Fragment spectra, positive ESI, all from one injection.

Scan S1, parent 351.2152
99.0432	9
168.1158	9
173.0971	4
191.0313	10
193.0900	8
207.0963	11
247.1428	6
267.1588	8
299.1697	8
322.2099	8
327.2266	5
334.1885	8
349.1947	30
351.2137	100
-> Tentative composition C20H31O5+. A better scan would help confirm this. tR 4.4 min.

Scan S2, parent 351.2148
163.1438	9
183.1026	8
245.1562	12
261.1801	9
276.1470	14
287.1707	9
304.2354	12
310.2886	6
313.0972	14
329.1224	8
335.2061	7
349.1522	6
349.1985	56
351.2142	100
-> Tentative composition C20H31O5+. A better scan would help confirm this. tR 4.4 min.

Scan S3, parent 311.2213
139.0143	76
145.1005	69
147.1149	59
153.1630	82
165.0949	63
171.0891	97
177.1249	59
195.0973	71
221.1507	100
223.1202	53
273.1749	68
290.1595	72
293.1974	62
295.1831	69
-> Tentative composition C18H31O4+. A better scan would help confirm this. tR 4.5 min.

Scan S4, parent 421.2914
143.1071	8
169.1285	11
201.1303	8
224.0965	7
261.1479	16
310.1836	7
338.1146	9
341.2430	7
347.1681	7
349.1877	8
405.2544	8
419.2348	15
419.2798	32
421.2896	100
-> Tentative composition C20H41N2O7+. This ion alone may not settle the call. tR 4.5 min.

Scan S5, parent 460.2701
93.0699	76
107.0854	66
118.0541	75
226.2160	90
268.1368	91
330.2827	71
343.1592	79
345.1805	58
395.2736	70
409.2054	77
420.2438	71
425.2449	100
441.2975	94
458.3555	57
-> By mass alone: 107.0854 C8H11+, 93.0699 C7H9+. tR 4.5 min.

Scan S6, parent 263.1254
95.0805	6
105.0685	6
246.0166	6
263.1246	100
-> Tentative composition C13H20NaO4+. This ion alone may not settle the call. tR 4.5 min.

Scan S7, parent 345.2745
163.0767	3
226.2163	100	C14H28NO+
227.2200	13
345.2747	89	C18H37N2O4+ precursor
-> [M+H]+ of C18H36N2O4; probably CCCCCCCCCCCC(=O)NCCN(CCO)CC(=O)O or a near isomer. Likely class: Carboxylic acids and derivatives. (p = 0.70). tR 4.6 min.
Ranked candidates for C18H36N2O4 [M+H]+: CCCCCCCCCCCC(=O)NCCN(CCO)CC(=O)O (70%); other (30%)

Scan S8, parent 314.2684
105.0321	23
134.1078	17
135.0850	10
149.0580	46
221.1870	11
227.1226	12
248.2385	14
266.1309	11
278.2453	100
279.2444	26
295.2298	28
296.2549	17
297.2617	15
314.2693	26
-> C18H36NO3+; most likely C18H35NO3 as [M+H]+. No structure assigned. tR 4.6 min.

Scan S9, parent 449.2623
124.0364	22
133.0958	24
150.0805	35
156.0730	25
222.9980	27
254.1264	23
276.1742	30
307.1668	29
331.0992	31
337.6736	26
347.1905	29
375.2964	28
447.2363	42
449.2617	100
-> By mass alone: 133.0958 C5H13N2O2+. tR 4.6 min.

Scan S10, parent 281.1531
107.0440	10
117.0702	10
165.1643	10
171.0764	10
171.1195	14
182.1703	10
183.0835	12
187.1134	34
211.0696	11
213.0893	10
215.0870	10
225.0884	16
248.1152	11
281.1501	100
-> Mass differences fit C5H8 to 213.0893. By mass alone: 117.0702 C9H9+. tR 4.6 min.

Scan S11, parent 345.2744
95.0848	10	C7H11+
121.1019	12	C9H13+
157.0872	9
163.0684	15
197.0549	11
217.1853	10
226.2170	100	C14H28NO+
227.2086	8
240.2281	18
241.2302	36
295.0952	9
309.2050	10
325.1974	8
345.2781	46	C18H37N2O4+ precursor
-> [M+H]+ of C18H36N2O4; a weak lead is CCCCCCCCCCCC(=O)NCCN(CCO)CC(=O)O or something close to it. A better scan would help confirm this. (p = 0.62). tR 4.6 min.
Ranked candidates for C18H36N2O4 [M+H]+: CCCCCCCCCCCC(=O)NCCN(CCO)CC(=O)O (62%); other (38%)

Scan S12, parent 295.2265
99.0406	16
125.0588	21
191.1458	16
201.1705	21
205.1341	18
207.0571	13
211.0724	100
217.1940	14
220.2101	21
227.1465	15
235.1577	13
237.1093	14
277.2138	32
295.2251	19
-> C18H31O3+; most likely C18H30O3 as [M+H]+. No structure assigned. Some main peaks are unassigned, so the spectrum may be mixed. tR 4.6 min.

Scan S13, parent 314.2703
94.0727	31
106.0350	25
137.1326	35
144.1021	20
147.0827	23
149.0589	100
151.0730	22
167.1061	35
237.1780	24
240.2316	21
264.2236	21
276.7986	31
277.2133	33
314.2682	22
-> Tentative composition C18H36NO3+. Some main peaks are unassigned, so the spectrum may be mixed. tR 4.6 min.

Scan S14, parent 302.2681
83.0838	5
95.0873	5
112.0751	11	C6H10NO+
123.1172	5	C9H15+
183.1739	6	C12H23O+
234.2236	8
236.2382	18	C16H30N+ loss of CH6O3
248.2367	5	C17H30N+ loss of 3 H2O
264.2260	9
266.2476	100	C17H32NO+ loss of 2 H2O
267.2521	17
284.2587	40	C17H34NO2+ loss of H2O
285.2562	7
302.2657	21	C17H36NO3+ precursor
-> Tentatively the lipid SPB 17:1;O3 (C17H35NO3, [M+H]+). (p = 0.66). tR 4.7 min.

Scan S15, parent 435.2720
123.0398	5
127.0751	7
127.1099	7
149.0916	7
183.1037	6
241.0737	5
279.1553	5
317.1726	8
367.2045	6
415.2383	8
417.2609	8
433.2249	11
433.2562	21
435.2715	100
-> Tentative composition C25H39O6+. A better scan would help confirm this. tR 4.7 min.

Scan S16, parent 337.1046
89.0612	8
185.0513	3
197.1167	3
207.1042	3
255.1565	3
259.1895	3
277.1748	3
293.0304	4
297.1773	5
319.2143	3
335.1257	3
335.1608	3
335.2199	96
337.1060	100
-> Tentative composition C18H18NaO5+. This ion alone may not settle the call. tR 4.7 min.

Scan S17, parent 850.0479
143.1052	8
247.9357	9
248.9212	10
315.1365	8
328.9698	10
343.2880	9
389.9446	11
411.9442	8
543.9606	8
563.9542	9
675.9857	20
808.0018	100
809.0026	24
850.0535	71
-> Mass differences fit C3H6 to 808.0018. tR 4.7 min.

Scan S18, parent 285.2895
85.0636	2
125.0958	2
184.2028	2
233.1930	3
240.2311	91	C15H30NO+ loss of C2H7N
241.2368	9
285.2909	100	C17H37N2O+ precursor
-> C17H37N2O+; most likely C17H36N2O as [M+H]+. No structure assigned. A better scan would help confirm this. (p = 0.90). tR 4.7 min.
Ranked candidates for C17H36N2O [M+H]+: N-[3-(Dimethylamino)propyl]dodecanamide, CCCCCCCCCCCC(=O)NCCCN(C)C (9%); N-[2-(dimethylamino)ethyl]tridecanamide, CCCCCCCCCCCCC(=O)NCCN(C)C (4%); N-[3-(ethylamino)propyl]dodecanamide, CCCCCCCCCCCC(=O)NCCCNCC (3%); other (84%)

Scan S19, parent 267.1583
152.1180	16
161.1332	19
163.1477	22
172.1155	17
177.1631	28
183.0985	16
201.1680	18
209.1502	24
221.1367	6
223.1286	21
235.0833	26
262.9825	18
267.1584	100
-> Tentative composition C15H23O4+. A better scan would help confirm this. tR 4.8 min.

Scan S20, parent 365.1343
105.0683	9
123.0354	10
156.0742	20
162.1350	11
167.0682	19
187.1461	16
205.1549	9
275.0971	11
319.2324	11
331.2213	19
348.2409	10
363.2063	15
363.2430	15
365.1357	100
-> Tentative composition C20H22NaO5+. This ion alone may not settle the call. tR 4.8 min.

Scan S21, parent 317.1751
99.1131	7
125.1330	15	C9H17+
127.0781	7
149.0608	59
150.0646	9
173.1210	8
193.0911	9
265.2184	10
277.1786	10
299.1636	100	C19H23O3+ loss of H2O
299.2685	10
300.1726	9
301.2151	7
317.1704	38
-> Tentative composition C19H25O4+. (p = 0.84). tR 4.8 min.

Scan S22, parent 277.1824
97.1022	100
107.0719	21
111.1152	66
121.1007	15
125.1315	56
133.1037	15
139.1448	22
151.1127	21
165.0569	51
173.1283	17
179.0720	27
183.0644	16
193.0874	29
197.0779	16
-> Tentative composition C14H29O3S+. tR 4.8 min.

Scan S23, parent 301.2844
95.0491	2
154.1267	3
167.1052	6
172.1255	2
181.1213	3
184.1752	4
189.1143	2
224.2412	2
240.2315	100	C15H30NO+ loss of C2H7NO
241.2366	15
258.2590	4
285.1892	8
301.2855	77	C17H37N2O2+ precursor
-> C17H37N2O2+; most likely C17H36N2O2 as [M+H]+. No structure assigned. A better scan would help confirm this. (p = 0.87). tR 4.8 min.
Ranked candidates for C17H36N2O2 [M+H]+: lauramidopropyl dimethylamine oxide, CCCCCCCCCCCC(=O)NCCC[N+](C)(C)[O-] (40%); other (60%)

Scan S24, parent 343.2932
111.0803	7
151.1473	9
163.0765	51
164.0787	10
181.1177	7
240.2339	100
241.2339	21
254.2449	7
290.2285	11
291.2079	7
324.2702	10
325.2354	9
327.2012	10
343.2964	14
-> Composition C19H39N2O3+; not identified further. A better scan would help confirm this. tR 4.8 min.

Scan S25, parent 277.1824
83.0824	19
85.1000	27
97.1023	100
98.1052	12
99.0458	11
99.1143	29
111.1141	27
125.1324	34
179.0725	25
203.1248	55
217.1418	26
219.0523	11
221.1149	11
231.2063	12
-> Tentative composition C14H29O3S+. Some main peaks are unassigned, so the spectrum may be mixed. tR 4.8 min.

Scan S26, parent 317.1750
95.0824	9
143.1012	8
145.1050	12
149.0580	25
150.0614	11
161.0447	11
167.0725	8
183.1770	10
195.2125	7
199.1777	9
256.1987	12
298.2747	7
299.1656	100	C19H23O3+ loss of H2O
315.1888	6
-> Tentative composition C19H25O4+. A better scan would help confirm this. (p = 0.84). tR 4.8 min.

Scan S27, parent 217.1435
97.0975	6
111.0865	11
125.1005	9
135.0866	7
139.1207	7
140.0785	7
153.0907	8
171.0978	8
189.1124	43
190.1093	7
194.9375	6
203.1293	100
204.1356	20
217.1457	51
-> Candidate ion formulas, none certain: C12H17N4+ 0.21. Mass differences fit C2H4 to 189.1124. tR 4.8 min.

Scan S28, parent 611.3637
199.0963	9	C10H15O4+
289.1670	10
299.1574	20
313.1982	10	C17H29O5+
315.0959	9
316.2811	18
317.1736	100	C19H25O4+
318.1796	47
319.0977	10
319.1939	10
335.2253	13
353.1889	12
515.3000	11
609.3649	15
-> Tentative composition C29H55O13+. A better scan would help confirm this. (p = 0.82). tR 4.8 min.

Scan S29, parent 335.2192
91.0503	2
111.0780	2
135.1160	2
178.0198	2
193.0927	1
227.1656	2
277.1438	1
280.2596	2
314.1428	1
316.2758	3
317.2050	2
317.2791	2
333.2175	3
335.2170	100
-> Tentative composition C18H32NaO4+. A better scan would help confirm this. tR 4.9 min.

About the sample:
Species: Homo sapiens
Mass spectrometer: maXis
Preparation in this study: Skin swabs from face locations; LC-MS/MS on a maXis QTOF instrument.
Run details: time: day 1, 8 hours after first use; treatment: Colgate facial cleanser; material: facial skin swab
Study: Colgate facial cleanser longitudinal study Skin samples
